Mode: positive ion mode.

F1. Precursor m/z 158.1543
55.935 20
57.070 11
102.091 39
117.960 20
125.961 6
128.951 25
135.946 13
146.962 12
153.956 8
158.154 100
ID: Likely formula C9H19NO ([M+H]+, ion C9H20NO+). RT 4.2 min.

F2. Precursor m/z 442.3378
57.034 9 C3H5O+
59.050 100 C3H7O+
117.091 43 C6H13O2+
175.133 17 C9H19O3+
ID: [M+NH4]+ of C21H44O8, probably PPG (7), CC(O)COC(C)COC(C)COC(C)COC(C)COC(C)COC(C)CO. Class: Organooxygen compounds. RT 4.2 min.
Structure candidates for C21H44O8 [M+NH4]+, most likely first: 0.86 PPG (7), CC(O)COC(C)COC(C)COC(C)COC(C)COC(C)COC(C)CO | 0.03 CC(O)COCC(C)OCC(C)OCC(C)OCC(C)OCC(C)OCC(C)O | 0.11 something else

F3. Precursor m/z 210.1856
95.085 3 C7H11+
119.958 3
128.951 10
140.108 6 C8H14NO+ loss of C5H10
149.096 3
154.123 8 C9H16NO+ loss of C4H8
168.140 12 C10H18NO+ loss of C3H6
187.918 4
205.929 3
210.186 100 precursor
ID: Best ion formula, uncertain: C13H24NO+. RT 4.2 min.
Structure candidates for C13H23NO [M+H]+, most likely first: 0.10 SW-B, CCCCC(C)C=C(C)C=C(C)C(N)=O | 0.05 N-propyldeca-2,4-dienamide, CCCCCC=CC=CC(=O)NCCC | 0.04 2-dec-9-enyl-4,5-dihydro-1,3-oxazole, C=CCCCCCCCCC1=NCCO1 | 0.81 something else

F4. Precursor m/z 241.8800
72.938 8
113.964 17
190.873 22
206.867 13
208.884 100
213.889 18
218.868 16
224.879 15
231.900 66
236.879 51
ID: Likely inorganic or metal-containing ion. RT 4.3 min.

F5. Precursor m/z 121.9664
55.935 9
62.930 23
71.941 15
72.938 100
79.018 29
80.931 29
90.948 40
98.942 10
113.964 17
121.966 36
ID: Likely inorganic or metal-containing ion. RT 4.4 min.

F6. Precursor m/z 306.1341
55.055 16 C4H7+
69.070 9 C5H9+
83.086 35 C6H11+
97.101 17 C7H13+
160.040 3
167.994 100 C7H6NS2+
168.998 3
255.881 3
306.135 38 precursor
ID: Best ion formula, uncertain: C17H24NS2+. RT 4.4 min.

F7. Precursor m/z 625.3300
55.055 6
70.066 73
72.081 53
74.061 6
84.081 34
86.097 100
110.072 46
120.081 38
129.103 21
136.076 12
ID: By mass alone: 136.076 C8H10NO+, 129.103 C6H13N2O+, 120.081 C8H10N+, 110.072 C5H8N3+, 86.097 C5H12N+, 84.081 C5H10N+, 74.061 C3H8NO+, 72.081 C4H10N+, 70.066 C4H8N+, 55.055 C4H7+. Often a marker: 120.081 (phenylalanine immonium), 110.072 (histidine immonium), 84.081 (lysine or pipecolate immonium); isomers are possible. Formula: undetermined. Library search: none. RT 4.4 min.

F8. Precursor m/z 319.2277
67.055 11 C5H7+
87.044 35 C4H7O2+
93.070 11 C7H9+
115.039 12 C5H7O3+
117.070 10 C9H9+
145.101 11 C11H13+
275.201 10 C18H27O2+ loss of C2H4O
283.206 11 C20H27O+ loss of 2 H2O
301.215 57
319.226 100 precursor
ID: Ion formula C20H31O3+; adduct and structure open. RT 4.4 min.
Structure candidates for C20H32O4 [M+H-H2O]+, most likely first: 0.27 PGB1, CCCCCC(O)C=CC1=C(CCCCCCC(=O)O)C(=O)CC1 | 0.73 something else

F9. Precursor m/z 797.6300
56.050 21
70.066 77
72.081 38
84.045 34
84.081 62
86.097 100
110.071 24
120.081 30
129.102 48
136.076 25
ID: By mass alone: 136.076 C8H10NO+, 129.102 C6H13N2O+, 120.081 C8H10N+, 110.071 C5H8N3+, 86.097 C5H12N+, 84.081 C5H10N+, 84.045 C4H6NO+, 72.081 C4H10N+, 70.066 C4H8N+, 56.050 C3H6N+. Often a marker: 136.076 (tyrosine immonium), 120.081 (phenylalanine immonium), 110.071 (histidine immonium); isomers are possible. Formula: undetermined. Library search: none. RT 4.5 min.

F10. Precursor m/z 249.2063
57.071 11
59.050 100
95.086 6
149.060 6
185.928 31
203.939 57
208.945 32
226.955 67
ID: Best ion formula, uncertain: C13H29O4+. RT 4.6 min.

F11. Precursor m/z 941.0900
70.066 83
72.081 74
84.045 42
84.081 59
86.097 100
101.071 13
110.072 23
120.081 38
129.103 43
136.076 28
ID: By mass alone: 136.076 C8H10NO+, 129.103 C6H13N2O+, 120.081 C8H10N+, 101.071 C4H9N2O+, 86.097 C5H12N+, 84.081 C5H10N+, 84.045 C4H6NO+, 72.081 C4H10N+, 70.066 C4H8N+. Often a marker: 136.076 (tyrosine immonium), 120.081 (phenylalanine immonium), 86.097 (leucine or isoleucine immonium); isomers are possible. Formula: undetermined. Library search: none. RT 4.6 min.

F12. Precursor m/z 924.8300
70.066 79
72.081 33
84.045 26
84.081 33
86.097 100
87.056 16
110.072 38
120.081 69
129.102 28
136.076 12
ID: By mass alone: 136.076 C8H10NO+, 129.102 C6H13N2O+, 120.081 C8H10N+, 110.072 C5H8N3+, 87.056 C3H7N2O+, 86.097 C5H12N+, 84.081 C5H10N+, 84.045 C4H6NO+, 72.081 C4H10N+, 70.066 C4H8N+. Often a marker: 120.081 (phenylalanine immonium), 110.072 (histidine immonium), 86.097 (leucine or isoleucine immonium); isomers are possible. Formula: undetermined. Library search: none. RT 4.7 min.

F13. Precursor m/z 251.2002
67.055 31 C5H7+
81.070 73 C6H9+
93.070 36 C7H9+
95.086 88 C7H11+
109.101 52 C8H13+
121.101 34 C9H13+
196.061 89
215.180 29 C16H23+ loss of 2 H2O
224.092 77
251.200 100 precursor
ID: Ion formula C16H27O2+; adduct and structure open. RT 4.9 min.

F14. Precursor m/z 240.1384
57.070 12 C4H9+
72.045 3
91.054 100 C7H7+
92.058 3
120.081 15 C8H10N+
181.101 18 C14H13+ loss of C2H5NO
235.882 8
240.139 29 precursor
ID: Tentatively N,N-dibenzylacetamide, CC(=O)N(Cc1ccccc1)Cc1ccccc1 (C16H17NO, [M+H]+). Class: Benzene and substituted derivatives. RT 5.1 min.
Structure candidates for C16H17NO [M+H]+, most likely first: 0.56 N,N-dibenzylacetamide, CC(=O)N(Cc1ccccc1)Cc1ccccc1 | 0.44 something else

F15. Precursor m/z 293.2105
57.070 25 C4H9+
107.049 12 C7H7O+
153.055 17 C8H9O3+
181.050 26
191.107 21 C12H15O2+
209.118 68 C12H17O3+ loss of C6H12
219.102 12
237.113 100
275.201 15 C18H27O2+ loss of H2O
293.210 24 precursor
ID: Ion formula C18H29O3+; adduct and structure open. RT 5.2 min.

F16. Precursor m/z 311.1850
57.070 14 C4H9+
153.055 9 C8H9O3+
181.050 5 C9H9O4+
209.118 100 C12H17O3+
210.121 7
237.113 85 C13H17O4+ loss of C4H10O
238.116 7
255.123 17 C13H19O5+ loss of C4H8
293.175 6 C17H25O4+ loss of H2O
311.186 7 precursor
ID: Likely formula C17H26O5 ([M+H]+, ion C17H27O5+). RT 5.2 min.

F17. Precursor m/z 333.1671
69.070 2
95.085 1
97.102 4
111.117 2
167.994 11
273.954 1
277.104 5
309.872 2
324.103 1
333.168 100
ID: Mass differences fit C4H8 to 277.104. Tentative formulas, best first: C15H29N2O2S2+ 0.72. The first would be C15H28N2O2S2 as [M+H]+. Assuming C15H29N2O2S2+: main product ions: 277.104 C11H21N2O2S2+, 167.994 C7H6NS2+, 111.117 C8H15+, 97.102 C7H13+, 95.085 C7H11+, 69.070 C5H9+. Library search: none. RT 5.2 min.

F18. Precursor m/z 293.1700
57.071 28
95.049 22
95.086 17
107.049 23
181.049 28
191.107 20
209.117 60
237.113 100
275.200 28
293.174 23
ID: By mass alone: 107.049 C7H7O+, 95.086 C7H11+, 95.049 C6H7O+, 57.071 C4H9+. Formula: undetermined. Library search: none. RT 5.2 min.

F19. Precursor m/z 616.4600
57.034 7 C3H5O+
59.050 100 C3H7O+
115.076 3
117.091 35 C6H13O2+
175.133 16 C9H19O3+
ID: [M+NH4]+ of C30H62O11, probably PPG (10), CC(O)COC(C)COC(C)COC(C)COC(C)COC(C)COC(C)COC(C)COC(C)COC(C)CO. Class: Organooxygen compounds. RT 5.2 min.
Structure candidates for C30H62O11 [M+NH4]+, most likely first: 0.81 PPG (10), CC(O)COC(C)COC(C)COC(C)COC(C)COC(C)COC(C)COC(C)COC(C)COC(C)CO | 0.06 CC(O)COC(C)COC(C)COC(C)COC(C)COCC(C)OCC(C)OCC(C)OCC(C)OCC(C)O | 0.13 something else

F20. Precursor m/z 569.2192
84.045 13 C4H6NO+
98.060 4
126.055 60 C6H8NO2+
138.055 100 C7H8NO2+
139.058 4
144.066 17 C6H10NO3+
168.066 37 C8H10NO3+
186.076 33 C8H12NO4+
204.087 90 C8H14NO5+
205.090 4
ID: Tentatively alpha-GlcpNAc-(1->4)-Galp-(1->3)-GalpNAc, CC(=O)NC1C(OC2C(CO)OC(OC3C(O)C(CO)OC(O)C3NC(C)=O)C(O)C2O)OC(CO)C(O)C1O or a related isomer (C22H38N2O16, [M+H-H2O]+). Class: Organooxygen compounds. RT 5.3 min.

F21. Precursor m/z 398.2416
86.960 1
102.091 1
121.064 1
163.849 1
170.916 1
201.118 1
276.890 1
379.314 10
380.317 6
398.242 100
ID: Ion formula C21H33N3NaO3+; adduct and structure open. Another ion of the same compound would help confirm this. RT 5.4 min.

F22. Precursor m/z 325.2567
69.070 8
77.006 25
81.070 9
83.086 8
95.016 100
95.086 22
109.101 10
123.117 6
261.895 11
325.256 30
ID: By mass alone: 123.117 C9H15+, 109.101 C8H13+, 95.086 C7H11+, 83.086 C6H11+, 81.070 C6H9+, 69.070 C5H9+. Formula: undetermined. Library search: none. RT 5.4 min.

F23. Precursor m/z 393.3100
70.038 3
84.071 3
126.053 61 C4H9NNaO2+
268.264 20 C17H34NO+
290.246 37 C17H33NNaO+
335.303 43 C19H40N2NaO+ loss of C2H2O2
375.935 3
393.309 100 precursor
ID: [M+Na]+ of C21H42N2O3; probably Myristamidopropyl betaine, CCCCCCCCCCCCCC(=O)NCCC[N+](C)(C)CC(=O)[O-] or a near isomer. Class: Carboxylic acids and derivatives. RT 5.5 min.
Structure candidates for C21H42N2O3 [M+Na]+, most likely first: 0.74 Myristamidopropyl betaine, CCCCCCCCCCCCCC(=O)NCCC[N+](C)(C)CC(=O)[O-] | 0.26 something else

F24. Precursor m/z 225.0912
105.034 35 C7H5O+
165.070 35 C13H9+ loss of C2H4O2
174.900 6
192.912 11
197.096 100 C14H13O+ loss of CO
198.100 9
202.896 7
210.923 6
220.906 21
225.092 31 precursor
ID: Tentatively methyl 2-hydroxy-2,2-diphenylacetate, COC(=O)C(O)(c1ccccc1)c1ccccc1 (C15H14O3, [M+H-H2O]+). RT 5.6 min.
Structure candidates for C15H14O3 [M+H-H2O]+, most likely first: 0.66 methyl 2-hydroxy-2,2-diphenylacetate, COC(=O)C(O)(c1ccccc1)c1ccccc1 | 0.34 something else

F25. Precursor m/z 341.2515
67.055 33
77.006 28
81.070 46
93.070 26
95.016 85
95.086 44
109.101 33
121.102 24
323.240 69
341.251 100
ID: Mass differences fit H2O to 323.240. Tentative formulas, best first: C20H37O2S+ 0.86. Assuming C20H37O2S+: main product ions: 323.240 C20H35OS+, 121.102 C9H13+, 109.101 C8H13+, 95.086 C7H11+, 95.016 C2H7O2S+, 93.070 C7H9+, 81.070 C6H9+, 77.006 C2H5OS+, 67.055 C5H7+. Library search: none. RT 5.7 min.

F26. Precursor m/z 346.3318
70.066 4 C4H8N+
81.070 6 C6H9+
88.076 4 C4H10NO+
141.053 4
189.112 4
242.796 4
284.295 39 C18H38NO+ loss of C2H6O2
285.294 4
346.333 100 precursor
ID: Best ion formula, uncertain: C20H44NO3+. RT 5.7 min.
Structure candidates, most likely first: 0.16 2-[2-(2-hydroxyethoxy)ethyl-tetradecylamino]ethanol, CCCCCCCCCCCCCCN(CCO)CCOCCO as [M+H]+ | 0.10 15-hydroxyicosanoic acid, CCCCCC(O)CCCCCCCCCCCCCC(=O)O as [M+NH4]+ | 0.06 ethyl 12-hydroxyoctadecanoate, CCCCCCC(O)CCCCCCCCCCC(=O)OCC as [M+NH4]+ | 0.04 tris(2-hydroxyethyl)-tetradecylazanium, CCCCCCCCCCCCCC[N+](CCO)(CCO)CCO as [M]+ | 0.64 something else

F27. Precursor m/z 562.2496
81.070 27 C6H9+
93.070 100 C7H9+
95.086 11 C7H11+
99.080 17 C6H11O+
107.049 20 C7H7O+
111.081 12 C7H11O+
125.060 17 C7H9O2+
143.071 5 C7H11O3+
145.086 5 C7H13O3+
173.081 60 C8H13O4+
ID: Best ion formula, uncertain: C25H40NO13+. RT 5.8 min.
Structure candidates for C25H36O13 [M+NH4]+, most likely first: 0.08 CC(=CCO)CCC=C(C)C(=O)OC1C2OC2(CO)C2C(OC3OC(CO)C(O)C(O)C3O)OC=CC12O | 0.03 CC(=CCCC(=CCO)CO)C(=O)OC1C2C=COC(OC3OC(CO)C(O)C(O)C3O)C2C2(CO)OC12 | 0.89 something else

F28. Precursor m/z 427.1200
53.917 6
68.026 6
89.060 9
121.029 100 C7H5O2+
267.850 7
333.076 30 C20H13O5+ loss of C6H6O
409.109 31 C26H17O5+ loss of H2O
427.117 62 precursor
ID: Best ion formula, uncertain: C26H19O6+. RT 5.8 min.

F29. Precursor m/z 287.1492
69.070 100 C5H9+
73.065 25 C4H9O+
81.070 53 C6H9+
97.065 13 C6H9O+
115.076 66 C6H11O2+
118.968 14
235.872 10
235.896 25
263.891 37
287.150 50 precursor
ID: Best ion formula, uncertain: C14H23O6+. RT 5.8 min.

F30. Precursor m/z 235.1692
57.071 15 C4H9+
84.960 14
95.049 76 C6H7O+
95.086 17 C7H11+
119.085 17 C9H11+
133.101 18 C10H13+
137.133 17 C10H17+ loss of C5H6O2
217.195 19
225.888 14
235.170 100 precursor
ID: Likely formula C15H22O2 ([M+H]+, ion C15H23O2+). RT 5.8 min.

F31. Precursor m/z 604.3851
60.006 6
87.045 22 C4H7O2+
121.065 8 C8H9O+
152.115 6
177.128 100 C12H17O+ from *Cc1cc(C)c(O)c(C(C)(C)C)c1
207.086 7 C8H15O6+
207.101 53 C12H15O3+
263.164 64 C16H23O3+ from *CCOC(=O)CCc1cc(C)c(O)c(C(C)(C)C)c1
496.464 6
ID: [M+NH4]+ of C34H50O8, probably Cc1cc(CCC(=O)OCCOCCOCCOC(=O)CCc2cc(C)c(O)c(C(C)(C)C)c2)cc(C(C)(C)C)c1O. Class: Benzene and substituted derivatives. RT 5.8 min.
Structure candidates for C34H50O8 [M+NH4]+, most likely first: 0.83 Cc1cc(CCC(=O)OCCOCCOCCOC(=O)CCc2cc(C)c(O)c(C(C)(C)C)c2)cc(C(C)(C)C)c1O | 0.17 something else

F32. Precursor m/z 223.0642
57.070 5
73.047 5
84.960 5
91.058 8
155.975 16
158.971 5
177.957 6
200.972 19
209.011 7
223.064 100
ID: Likely inorganic or metal-containing ion. A better scan would help confirm this. RT 5.9 min.

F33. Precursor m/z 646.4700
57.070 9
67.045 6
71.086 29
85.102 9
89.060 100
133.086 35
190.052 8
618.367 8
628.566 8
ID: By mass alone: 133.086 C6H13O3+, 89.060 C4H9O2+, 85.102 C6H13+, 71.086 C5H11+, 57.070 C4H9+. Often a marker: 133.086 (polyethylene glycol unit), 89.060 (polyethylene glycol unit); isomers are possible. Formula: undetermined. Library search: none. RT 5.9 min.

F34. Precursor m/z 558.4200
57.071 5 C4H9+
66.967 3
67.010 3
71.086 34 C5H11+
73.065 5 C4H9O+
85.102 9 C6H13+
89.060 100 C4H9O2+
133.086 49 C6H13O3+
177.113 6 C8H17O4+
187.855 4
ID: Tentatively CCCCCCCCCOCCOCCOCCOCCOCCOCCOCCOCCOCCO (C27H56O10, [M+NH4]+). Class: Organooxygen compounds. RT 5.9 min.
Structure candidates for C27H56O10 [M+NH4]+, most likely first: 0.54 CCCCCCCCCOCCOCCOCCOCCOCCOCCOCCOCCOCCO | 0.46 something else

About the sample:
Organism or sample type: Mus musculus
MS platform: Q Exactive
Study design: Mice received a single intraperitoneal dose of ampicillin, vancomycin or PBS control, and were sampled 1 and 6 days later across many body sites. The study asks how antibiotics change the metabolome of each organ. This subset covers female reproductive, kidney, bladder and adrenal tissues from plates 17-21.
Extract: methanol-water (1:1)
Material: vagina
Method: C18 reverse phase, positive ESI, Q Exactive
Sex: female
Data set: ABX 3D Mouse Plates 17-21
